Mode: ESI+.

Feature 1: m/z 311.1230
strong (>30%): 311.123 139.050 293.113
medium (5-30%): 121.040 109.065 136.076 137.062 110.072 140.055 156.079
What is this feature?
Best ion formula, uncertain: C12H20N2NaO6+. The call may need more than this one scan. Confidence 0.67. RT = 1.0 min.
Structure candidates for C12H20N2O6 [M+Na]+, most likely first: CC(=O)NC(CCC(=O)NC(C(=O)O)C(C)C)C(=O)O (in silico), p=12%; CCCC(NC(=O)CCC(NC(C)=O)C(=O)O)C(=O)O, p=5%; none of these, p=83%
Peaks: 311.123 = C12H20N2NaO6+ precursor; 156.079 = C9H11NNa+; 139.050 = C6H7N2O2+; 136.076 = C8H10NO+; 121.040 = C6H5N2O+; 109.065 = C7H9O+

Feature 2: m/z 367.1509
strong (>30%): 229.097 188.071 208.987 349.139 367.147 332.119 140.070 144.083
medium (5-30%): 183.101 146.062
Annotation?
Ion C17H23N2O7+, likely [M+H]+ of C17H22N2O7; structure open. Confidence 0.79. RT = 1.0 min.
Structure candidates for C17H22N2O7 [M+H]+, most likely first: 1-beta-D-Glucopyranosyl-L-tryptophan, NC(Cc1cn(C2OC(CO)C(O)C(O)C2O)c2ccccc12)C(=O)O, p=16%; none of these, p=84%
Peaks: 367.147 = C17H23N2O7+ precursor; 349.139 = C17H21N2O6+ loss of H2O; 229.097 = C13H13N2O2+; 188.071 = C11H10NO2+; 183.101 = C10H15O3+; 140.070 = C7H10NO2+

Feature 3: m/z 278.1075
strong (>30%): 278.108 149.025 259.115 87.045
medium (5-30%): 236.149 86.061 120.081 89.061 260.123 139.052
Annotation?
Low-mass fragments fit 120.081 C8H10N+, 87.045 C4H7O2+, 86.061 C4H8NO+. Often a marker: 120.081 (phenylalanine immonium); isomers are possible. No confident formula. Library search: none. RT = 1.1 min

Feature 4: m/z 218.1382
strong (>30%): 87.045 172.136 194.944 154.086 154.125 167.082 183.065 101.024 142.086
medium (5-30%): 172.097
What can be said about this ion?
Ion formula C10H20NO4+; adduct and structure open. RT = 1.2 min

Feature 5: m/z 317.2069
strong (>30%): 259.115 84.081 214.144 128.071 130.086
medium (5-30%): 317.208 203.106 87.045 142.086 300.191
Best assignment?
Low-mass fragments fit 87.045 C4H7O2+, 84.081 C5H10N+. Often a marker: 84.081 (lysine or pipecolate immonium); isomers are possible. No confident formula. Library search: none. RT = 1.3 min

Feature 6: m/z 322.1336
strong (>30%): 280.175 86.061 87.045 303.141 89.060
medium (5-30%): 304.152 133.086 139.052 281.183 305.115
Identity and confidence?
Low-mass fragments fit 89.060 C4H9O2+, 87.045 C4H7O2+, 86.061 C4H8NO+. Often a marker: 89.060 (polyethylene glycol unit); isomers are possible. No confident formula. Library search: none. RT = 1.6 min

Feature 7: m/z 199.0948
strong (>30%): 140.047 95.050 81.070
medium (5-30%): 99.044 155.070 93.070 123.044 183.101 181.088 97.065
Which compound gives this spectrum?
No confident formula. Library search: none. RT = 1.7 min

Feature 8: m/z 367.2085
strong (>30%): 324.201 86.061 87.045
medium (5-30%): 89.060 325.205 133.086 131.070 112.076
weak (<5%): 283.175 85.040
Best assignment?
Low-mass fragments fit 112.076 C6H10NO+, 89.060 C4H9O2+, 87.045 C4H7O2+, 86.061 C4H8NO+. Often a marker: 89.060 (polyethylene glycol unit); isomers are possible. No confident formula. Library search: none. RT = 1.7 min

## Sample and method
Species: Homo sapiens
Instrument: Q Exactive
Preparation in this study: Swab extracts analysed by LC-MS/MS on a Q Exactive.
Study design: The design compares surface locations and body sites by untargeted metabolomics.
Material: skin swab
Dataset: MS Human habitat Group 3
Accession: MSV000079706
